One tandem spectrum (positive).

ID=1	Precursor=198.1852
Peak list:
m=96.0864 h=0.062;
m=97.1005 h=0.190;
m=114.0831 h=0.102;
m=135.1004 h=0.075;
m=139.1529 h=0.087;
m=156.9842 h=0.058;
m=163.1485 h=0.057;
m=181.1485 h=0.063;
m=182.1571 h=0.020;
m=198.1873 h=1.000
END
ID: Mass differences fit H2O + NH3 to 163.1485. By mass alone: 97.1005 C7H13+. Retention time: 244 s.

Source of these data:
Species: Staphylococcus aureus
MS platform: maXis
Study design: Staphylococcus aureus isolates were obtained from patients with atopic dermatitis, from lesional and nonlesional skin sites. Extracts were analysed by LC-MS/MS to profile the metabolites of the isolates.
Run details: extract: ethyl acetate/methanol 50/50, SPE Oasis HLB; material: bacterial isolate extract; clinical group: atopic dermatitis
Data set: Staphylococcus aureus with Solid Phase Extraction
